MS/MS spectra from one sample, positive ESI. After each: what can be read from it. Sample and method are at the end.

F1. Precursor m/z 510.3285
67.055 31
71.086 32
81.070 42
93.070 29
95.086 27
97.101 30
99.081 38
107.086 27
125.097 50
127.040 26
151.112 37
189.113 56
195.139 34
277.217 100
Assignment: Likely formula C24H44O10 ([M+NH4]+, ion C24H48NO10+). (p = 0.90). It comes off at 3.4 min.
Annotated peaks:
- 67.055 = C5H7+
- 71.086 = C5H11+
- 81.070 = C6H9+
- 93.070 = C7H9+
- 95.086 = C7H11+
- 97.101 = C7H13+
- 99.081 = C6H11O+
- 107.086 = C8H11+
- 125.097 = C8H13O+
- 127.040 = C6H7O3+
- 151.112 = C10H15O+
- 189.113 = C9H17O4+
- 195.139 = C12H19O2+
- 277.217 = C18H29O2+

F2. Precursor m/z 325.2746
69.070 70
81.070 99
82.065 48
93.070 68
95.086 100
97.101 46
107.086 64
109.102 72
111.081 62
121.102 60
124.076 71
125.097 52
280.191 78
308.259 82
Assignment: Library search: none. Formula: undetermined. Small ions: 125.097 C8H13O+, 124.076 C7H10NO+, 111.081 C7H11O+, 109.102 C8H13+, 107.086 C8H11+, 97.101 C7H13+, 95.086 C7H11+, 93.070 C7H9+, 82.065 C5H8N+, 81.070 C6H9+, 69.070 C5H9+. It comes off at 3.6 min.

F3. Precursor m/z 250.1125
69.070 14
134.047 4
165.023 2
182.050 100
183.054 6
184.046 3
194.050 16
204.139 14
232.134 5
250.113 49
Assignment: Tentatively N-(3-methylbut-2-enyl)-2-methylsulfanyl-7H-purin-6-amine, CSc1nc(NCC=C(C)C)c2[nH]cnc2n1 (C11H15N5S, [M+H]+). (p = 0.69). It comes off at 3.6 min.
Possible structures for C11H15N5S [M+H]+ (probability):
- N-(3-methylbut-2-enyl)-2-methylsulfanyl-7H-purin-6-amine, CSc1nc(NCC=C(C)C)c2[nH]cnc2n1, p=69%
- not listed, p=31%
Annotated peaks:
- 69.070 = C5H9+ (C6H7N5S lost)
- 182.050 = C6H8N5S+ (C5H8 lost)
- 194.050 = C7H8N5S+ (C4H8 lost)
- 250.113 = C11H16N5S+ (precursor)

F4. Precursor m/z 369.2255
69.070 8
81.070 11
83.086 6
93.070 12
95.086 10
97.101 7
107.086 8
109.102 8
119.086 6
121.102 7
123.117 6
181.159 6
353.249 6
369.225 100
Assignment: Ion formula probably C18H34NaO6+. This scan alone may not settle the call. (p = 0.64). It comes off at 3.7 min.
Annotated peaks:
- 69.070 = C5H9+
- 81.070 = C6H9+
- 83.086 = C6H11+
- 93.070 = C7H9+
- 95.086 = C7H11+
- 97.101 = C7H13+
- 107.086 = C8H11+
- 109.102 = C8H13+
- 119.086 = C9H11+
- 123.117 = C9H15+
- 181.159 = C12H21O+ (C6H13NaO5 lost)
- 369.225 = C18H34NaO6+ (precursor)

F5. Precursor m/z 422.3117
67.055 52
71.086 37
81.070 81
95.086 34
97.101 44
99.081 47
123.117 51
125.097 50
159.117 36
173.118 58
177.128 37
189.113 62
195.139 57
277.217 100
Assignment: Probably MG 18:1;O3, C21H40O7, as [M+NH4]+. (p = 0.84). It comes off at 3.7 min.
Annotated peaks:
- 67.055 = C5H7+
- 71.086 = C5H11+
- 81.070 = C6H9+
- 95.086 = C7H11+
- 97.101 = C7H13+
- 99.081 = C6H11O+
- 123.117 = C9H15+
- 125.097 = C8H13O+
- 159.117 = C12H15+
- 173.118 = C9H17O3+
- 177.128 = C12H17O+
- 189.113 = C9H17O4+
- 195.139 = C12H19O2+
- 277.217 = C18H29O2+ (C3H15NO5 lost)

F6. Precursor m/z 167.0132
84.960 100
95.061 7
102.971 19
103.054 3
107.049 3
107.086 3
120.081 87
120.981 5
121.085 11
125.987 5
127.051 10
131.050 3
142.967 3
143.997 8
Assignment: Likely calcium adduct ion: CaC5H7N2O2+. This scan alone may not settle the call. (p = 0.84). It comes off at 3.5 min.

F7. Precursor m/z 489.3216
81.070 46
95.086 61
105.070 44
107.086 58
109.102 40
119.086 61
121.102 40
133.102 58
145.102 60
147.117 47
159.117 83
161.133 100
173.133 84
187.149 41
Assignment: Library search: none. Formula: undetermined. Small ions: 173.133 C13H17+, 161.133 C12H17+, 159.117 C12H15+, 147.117 C11H15+, 145.102 C11H13+, 133.102 C10H13+, 119.086 C9H11+, 109.102 C8H13+, 107.086 C8H11+, 105.070 C8H9+, 95.086 C7H11+, 81.070 C6H9+. It comes off at 3.6 min.

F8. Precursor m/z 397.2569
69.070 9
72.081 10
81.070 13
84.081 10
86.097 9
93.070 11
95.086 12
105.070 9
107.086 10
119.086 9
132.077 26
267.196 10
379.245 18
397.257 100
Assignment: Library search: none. Formula: undetermined. Small ions: 119.086 C9H11+, 107.086 C8H11+, 105.070 C8H9+, 95.086 C7H11+, 93.070 C7H9+, 86.097 C5H12N+, 84.081 C5H10N+, 81.070 C6H9+, 72.081 C4H10N+, 69.070 C5H9+. Often a marker: 86.097 (leucine or isoleucine immonium), 84.081 (lysine or pipecolate immonium); isomers are possible. It comes off at 3.4 min.

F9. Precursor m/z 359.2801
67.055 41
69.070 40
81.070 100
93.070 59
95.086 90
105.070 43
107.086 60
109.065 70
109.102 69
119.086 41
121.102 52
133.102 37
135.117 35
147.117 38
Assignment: Likely formula C20H38O5 ([M+H]+, ion C20H39O5+). (p = 0.78). It comes off at 3.6 min.
Annotated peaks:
- 67.055 = C5H7+
- 69.070 = C5H9+
- 81.070 = C6H9+
- 93.070 = C7H9+
- 95.086 = C7H11+
- 105.070 = C8H9+
- 107.086 = C8H11+
- 109.065 = C7H9O+
- 109.102 = C8H13+
- 119.086 = C9H11+
- 133.102 = C10H13+
- 135.117 = C10H15+
- 147.117 = C11H15+

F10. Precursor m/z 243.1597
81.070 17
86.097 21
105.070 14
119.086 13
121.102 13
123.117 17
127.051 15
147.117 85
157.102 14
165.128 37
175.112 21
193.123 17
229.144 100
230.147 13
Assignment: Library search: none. Formula: undetermined. Small ions: 165.128 C11H17O+, 123.117 C9H15+, 86.097 C5H12N+, 81.070 C6H9+. Often a marker: 86.097 (leucine or isoleucine immonium); isomers are possible. It comes off at 3.5 min.

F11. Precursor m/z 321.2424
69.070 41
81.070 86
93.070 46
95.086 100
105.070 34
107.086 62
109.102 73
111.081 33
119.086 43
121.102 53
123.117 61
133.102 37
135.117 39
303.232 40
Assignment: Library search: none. Formula: undetermined. Losses from the precursor: H2O to 303.232. Small ions: 135.117 C10H15+, 133.102 C10H13+, 123.117 C9H15+, 119.086 C9H11+, 111.081 C7H11O+, 109.102 C8H13+, 107.086 C8H11+, 105.070 C8H9+, 95.086 C7H11+, 93.070 C7H9+, 81.070 C6H9+, 69.070 C5H9+. It comes off at 3.6 min.

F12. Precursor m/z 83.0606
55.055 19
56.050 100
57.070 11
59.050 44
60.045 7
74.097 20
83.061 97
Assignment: Tentatively Fomepizole, Cc1cn[nH]c1 (C4H6N2, [M+H]+). Likely class: Azoles. (p = 0.63). It comes off at 3.6 min.
Possible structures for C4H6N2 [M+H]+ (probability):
- Fomepizole, Cc1cn[nH]c1, p=63%
- 4-methylimidazole, Cc1cnc[nH]1, p=6%
- not listed, p=31%
Annotated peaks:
- 56.050 = C3H6N+ (HCN lost)
- 83.061 = C4H7N2+ (precursor)

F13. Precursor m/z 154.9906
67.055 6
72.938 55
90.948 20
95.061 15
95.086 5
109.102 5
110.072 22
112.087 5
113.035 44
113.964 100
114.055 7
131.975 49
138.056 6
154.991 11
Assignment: Likely iron adduct ion: FeC4H7N2O+. (p = 0.87). It comes off at 3.5 min.

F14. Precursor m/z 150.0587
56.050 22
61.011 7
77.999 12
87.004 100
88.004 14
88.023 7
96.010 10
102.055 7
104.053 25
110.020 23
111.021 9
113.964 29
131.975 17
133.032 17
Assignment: Ion formula C5H12NO2S+; adduct and structure open. Much of the strong signal is not assigned to this ion. It comes off at 3.5 min.

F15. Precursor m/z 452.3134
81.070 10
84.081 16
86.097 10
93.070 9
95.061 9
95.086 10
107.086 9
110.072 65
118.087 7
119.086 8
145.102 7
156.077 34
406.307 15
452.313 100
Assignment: Likely formula C24H41N3O5 ([M+H]+, ion C24H42N3O5+). This scan alone may not settle the call. (p = 0.70). It comes off at 3.5 min.
Possible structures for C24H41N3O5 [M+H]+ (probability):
- O=C(O)CCCCCCCCCCCCCCCCC(=O)NC(Cc1cnc[nH]1)C(=O)O (in silico), p=11%
- O=C(CCCCCCCC1OC1CCCCCCCCO)NC(Cc1cnc[nH]1)C(=O)O (in silico), p=4%
- not listed, p=85%
Annotated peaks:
- 81.070 = C6H9+
- 84.081 = C5H10N+
- 86.097 = C5H12N+
- 93.070 = C7H9+
- 95.061 = C5H7N2+
- 95.086 = C7H11+
- 107.086 = C8H11+
- 110.072 = C5H8N3+
- 118.087 = C5H12NO2+
- 119.086 = C9H11+
- 145.102 = C11H13+
- 156.077 = C6H10N3O2+
- 406.307 = C23H40N3O3+ (CH2O2 lost)
- 452.313 = C24H42N3O5+ (precursor)

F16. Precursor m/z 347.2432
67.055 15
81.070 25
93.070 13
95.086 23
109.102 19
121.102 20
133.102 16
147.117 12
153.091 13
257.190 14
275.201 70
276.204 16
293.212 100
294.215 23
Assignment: Likely formula C18H34O6 ([M+H]+, ion C18H35O6+). Likely class: Fatty Acyls. (p = 1.00). It comes off at 3.7 min.
Possible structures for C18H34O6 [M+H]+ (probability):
- Phloionic acid, O=C(O)CCCCCCCC(O)C(O)CCCCCCCC(=O)O, p=30%
- not listed, p=70%
Annotated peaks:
- 67.055 = C5H7+
- 81.070 = C6H9+
- 93.070 = C7H9+
- 95.086 = C7H11+
- 109.102 = C8H13+
- 133.102 = C10H13+
- 147.117 = C11H15+
- 153.091 = C9H13O2+ (C9H22O4 lost)
- 257.190 = C18H25O+ (H10O5 lost)
- 275.201 = C18H27O2+ (H8O4 lost)
- 293.212 = C18H29O3+ (3 H2O lost)

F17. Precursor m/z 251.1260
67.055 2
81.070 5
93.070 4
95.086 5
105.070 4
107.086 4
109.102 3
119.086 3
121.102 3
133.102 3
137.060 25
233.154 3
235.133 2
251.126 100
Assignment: Ion formula probably C12H20NaO4+. (p = 0.78). It comes off at 3.5 min.
Annotated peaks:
- 67.055 = C5H7+ (C7H13NaO4 lost)
- 81.070 = C6H9+ (C6H11NaO4 lost)
- 93.070 = C7H9+ (C5H11NaO4 lost)
- 95.086 = C7H11+ (C5H9NaO4 lost)
- 105.070 = C8H9+ (C4H11NaO4 lost)
- 107.086 = C8H11+ (C4H9NaO4 lost)
- 109.102 = C8H13+ (C4H7NaO4 lost)
- 119.086 = C9H11+ (C3H9NaO4 lost)
- 133.102 = C10H13+ (C2H7NaO4 lost)
- 137.060 = C8H9O2+ (C4H11NaO2 lost)
- 251.126 = C12H20NaO4+ (precursor)

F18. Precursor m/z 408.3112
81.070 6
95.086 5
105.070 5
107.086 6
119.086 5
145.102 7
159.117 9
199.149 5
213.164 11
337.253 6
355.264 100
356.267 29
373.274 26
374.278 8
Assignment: Tentatively 7alpha-hydroxy-3-oxo-5beta-cholan-24-oate, CC(CCC(=O)O)C1CCC2C3C(O)CC4CC(=O)CCC4(C)C3CCC12C or a related isomer (C24H38O4, [M+NH4]+). (p = 0.69). It comes off at 3.7 min.
Possible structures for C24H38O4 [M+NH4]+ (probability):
- Apocholic acid, CC(CCC(=O)O)C1CCC2=C3CCC4CC(O)CCC4(C)C3CC(O)C21C, p=30%
- 7alpha-hydroxy-3-oxo-5beta-cholan-24-oate, CC(CCC(=O)O)C1CCC2C3C(O)CC4CC(=O)CCC4(C)C3CCC12C, p=12%
- not listed, p=58%
Annotated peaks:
- 81.070 = C6H9+
- 95.086 = C7H11+
- 105.070 = C8H9+
- 107.086 = C8H11+
- 119.086 = C9H11+
- 145.102 = C11H13+
- 159.117 = C12H15+
- 199.149 = C15H19+
- 213.164 = C16H21+ (C8H21NO4 lost)
- 337.253 = C24H33O+ (H9NO3 lost)
- 355.264 = C24H35O2+ (2 H2O + NH3 lost)
- 373.274 = C24H37O3+ (H2O + NH3 lost)

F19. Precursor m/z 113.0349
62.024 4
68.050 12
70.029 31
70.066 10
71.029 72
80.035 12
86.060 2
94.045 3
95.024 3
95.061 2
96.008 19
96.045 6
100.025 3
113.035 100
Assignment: Ion formula C4H5N2O2+; adduct and structure open. It comes off at 3.5 min.

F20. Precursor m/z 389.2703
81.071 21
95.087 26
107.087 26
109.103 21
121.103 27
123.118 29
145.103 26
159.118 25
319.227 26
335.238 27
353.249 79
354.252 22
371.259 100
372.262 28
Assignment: Ion formula C24H37O4+; adduct and structure open. It comes off at 3.6 min.

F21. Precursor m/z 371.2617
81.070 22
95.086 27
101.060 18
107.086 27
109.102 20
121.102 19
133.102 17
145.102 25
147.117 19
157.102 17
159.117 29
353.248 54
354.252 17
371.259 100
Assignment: Likely formula C20H32O5 ([M+NH4]+, ion C20H36NO5+). The selected precursor is its M+1 isotope peak. (p = 0.74). It comes off at 3.6 min.

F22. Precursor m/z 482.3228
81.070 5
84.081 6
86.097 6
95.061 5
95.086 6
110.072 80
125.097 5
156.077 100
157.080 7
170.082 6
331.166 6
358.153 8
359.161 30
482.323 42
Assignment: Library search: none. Formula: undetermined. Small ions: 170.082 C8H12NO3+, 156.077 C6H10N3O2+, 110.072 C5H8N3+, 95.086 C7H11+, 95.061 C5H7N2+, 86.097 C5H12N+, 84.081 C5H10N+, 81.070 C6H9+. Often a marker: 110.072 (histidine immonium); isomers are possible. It comes off at 3.5 min.

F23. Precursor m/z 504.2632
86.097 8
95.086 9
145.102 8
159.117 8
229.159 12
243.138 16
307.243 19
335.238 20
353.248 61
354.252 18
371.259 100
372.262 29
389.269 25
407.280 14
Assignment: Ion formula C24H42NO8S+; adduct and structure open. It comes off at 3.5 min.

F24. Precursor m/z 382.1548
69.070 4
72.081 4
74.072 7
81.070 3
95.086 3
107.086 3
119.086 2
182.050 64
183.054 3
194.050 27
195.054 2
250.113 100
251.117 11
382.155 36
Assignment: Likely CSc1nc(NCC=C(C)C)c2ncn(C3OC(CO)C(O)C3O)c2n1 (C16H23N5O4S, [M+H]+). Likely class: Purine nucleosides. (p = 0.74). It comes off at 3.7 min.
Possible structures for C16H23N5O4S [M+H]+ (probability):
- CSc1nc(NCC=C(C)C)c2ncn(C3OC(CO)C(O)C3O)c2n1, p=74%
- not listed, p=26%
Annotated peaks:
- 182.050 = C6H8N5S+
- 194.050 = C7H8N5S+ (C9H16O4 lost)
- 250.113 = C11H16N5S+ (C5H8O4 lost)
- 382.155 = C16H24N5O4S+ (precursor)

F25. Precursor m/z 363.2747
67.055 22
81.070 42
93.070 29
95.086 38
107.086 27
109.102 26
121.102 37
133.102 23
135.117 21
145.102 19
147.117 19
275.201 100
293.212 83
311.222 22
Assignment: Ion formula probably C19H39O6+. (p = 0.53). It comes off at 3.6 min.
Annotated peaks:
- 67.055 = C5H7+
- 81.070 = C6H9+
- 93.070 = C7H9+
- 95.086 = C7H11+
- 107.086 = C8H11+
- 109.102 = C8H13+
- 133.102 = C10H13+
- 135.117 = C10H15+
- 145.102 = C11H13+
- 147.117 = C11H15+
- 275.201 = C18H27O2+ (CH12O4 lost)
- 293.212 = C18H29O3+ (CH10O3 lost)
- 311.222 = C18H31O4+ (CH8O2 lost)

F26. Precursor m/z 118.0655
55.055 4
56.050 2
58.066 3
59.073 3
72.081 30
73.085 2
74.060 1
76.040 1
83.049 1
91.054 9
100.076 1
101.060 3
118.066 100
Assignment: Ion formula C8H8N+; adduct and structure open. It comes off at 3.6 min.

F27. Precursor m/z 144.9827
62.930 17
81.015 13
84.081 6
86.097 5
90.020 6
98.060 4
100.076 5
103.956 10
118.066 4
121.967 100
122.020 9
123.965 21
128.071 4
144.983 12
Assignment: Reads as inorganic or metal-containing ion. (p = 0.80). It comes off at 3.5 min.

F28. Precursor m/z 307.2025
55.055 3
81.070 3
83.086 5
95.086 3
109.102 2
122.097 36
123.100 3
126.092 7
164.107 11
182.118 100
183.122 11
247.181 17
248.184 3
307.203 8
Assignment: Ion formula probably C17H27N2O3+. (p = 0.51). It comes off at 3.5 min.
Annotated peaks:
- 83.086 = C6H11+
- 122.097 = C8H12N+ (C9H15NO3 lost)
- 126.092 = C7H12NO+ (C10H15NO2 lost)
- 164.107 = C10H14NO+ (C7H13NO2 lost)
- 182.118 = C10H16NO2+ (C7H11NO lost)
- 247.181 = C15H23N2O+ (C2H4O2 lost)
- 307.203 = C17H27N2O3+ (precursor)

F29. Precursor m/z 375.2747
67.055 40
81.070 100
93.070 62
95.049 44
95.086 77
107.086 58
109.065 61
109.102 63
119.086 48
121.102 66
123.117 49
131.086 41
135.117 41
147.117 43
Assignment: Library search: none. Formula: undetermined. Small ions: 147.117 C11H15+, 135.117 C10H15+, 131.086 C10H11+, 123.117 C9H15+, 119.086 C9H11+, 109.102 C8H13+, 109.065 C7H9O+, 107.086 C8H11+, 95.086 C7H11+, 95.049 C6H7O+, 93.070 C7H9+, 81.070 C6H9+, 67.055 C5H7+. It comes off at 3.5 min.

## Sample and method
Species: Mus musculus
MS platform: Q-Exactive
Genotype: Apoe knockout
Material: feces
Study: ApoEKO IHC mousegut
